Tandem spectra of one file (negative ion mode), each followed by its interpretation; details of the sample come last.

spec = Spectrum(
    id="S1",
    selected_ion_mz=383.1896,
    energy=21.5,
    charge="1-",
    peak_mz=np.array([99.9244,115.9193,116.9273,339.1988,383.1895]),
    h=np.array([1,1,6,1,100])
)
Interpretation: Reads as iron adduct ion (FeC16H38NO3Cl-). Eluted at 8.3 min.

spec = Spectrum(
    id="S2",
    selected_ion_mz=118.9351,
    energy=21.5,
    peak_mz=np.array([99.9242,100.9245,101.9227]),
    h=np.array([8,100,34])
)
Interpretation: Reads as inorganic or metal-containing ion. A better scan would help confirm this. The spectrum may be mixed. Eluted at 8.3 min.

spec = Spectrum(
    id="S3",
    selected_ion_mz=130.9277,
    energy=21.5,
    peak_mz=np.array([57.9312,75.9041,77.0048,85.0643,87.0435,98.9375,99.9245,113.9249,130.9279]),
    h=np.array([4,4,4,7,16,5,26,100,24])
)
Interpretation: Reads as inorganic or metal-containing ion. Eluted at 8.3 min.

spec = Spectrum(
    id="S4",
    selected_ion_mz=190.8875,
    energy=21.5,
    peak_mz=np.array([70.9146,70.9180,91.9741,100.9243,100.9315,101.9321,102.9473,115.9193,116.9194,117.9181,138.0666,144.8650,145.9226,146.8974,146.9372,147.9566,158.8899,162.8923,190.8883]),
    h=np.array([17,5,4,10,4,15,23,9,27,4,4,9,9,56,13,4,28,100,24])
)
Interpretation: Reads as inorganic or metal-containing ion. The spectrum may be mixed. Eluted at 8.3 min.

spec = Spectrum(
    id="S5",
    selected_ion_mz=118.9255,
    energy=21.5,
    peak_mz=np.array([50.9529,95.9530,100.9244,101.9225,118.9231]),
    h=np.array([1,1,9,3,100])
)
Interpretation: Reads as inorganic or metal-containing ion. The spectrum may be mixed. Eluted at 8.3 min.

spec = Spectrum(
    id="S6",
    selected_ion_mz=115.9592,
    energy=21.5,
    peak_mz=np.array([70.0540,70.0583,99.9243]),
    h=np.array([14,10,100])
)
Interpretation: Reads as inorganic or metal-containing ion. A better scan would help confirm this. The spectrum may be mixed. Eluted at 8.3 min.

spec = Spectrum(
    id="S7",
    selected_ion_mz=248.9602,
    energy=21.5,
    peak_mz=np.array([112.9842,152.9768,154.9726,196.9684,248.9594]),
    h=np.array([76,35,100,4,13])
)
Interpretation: Reads as inorganic or metal-containing ion. Eluted at 8.3 min.

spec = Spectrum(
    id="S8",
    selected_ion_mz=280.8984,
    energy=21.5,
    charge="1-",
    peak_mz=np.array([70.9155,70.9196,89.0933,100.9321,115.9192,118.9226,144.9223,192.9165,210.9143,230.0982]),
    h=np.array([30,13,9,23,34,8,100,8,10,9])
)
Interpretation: Reads as inorganic or metal-containing ion. Eluted at 8.3 min.

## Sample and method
Sample origin: Solanum lycopersicum
Instrument: Thermo Q Exactive Plus Orbitrap
Material: roots
Treatment: hypoxia (48 h waterlogging)
Method: C30 reversed phase, negative mode
Extract: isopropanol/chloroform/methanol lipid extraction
Strain: Moneymaker
Sample: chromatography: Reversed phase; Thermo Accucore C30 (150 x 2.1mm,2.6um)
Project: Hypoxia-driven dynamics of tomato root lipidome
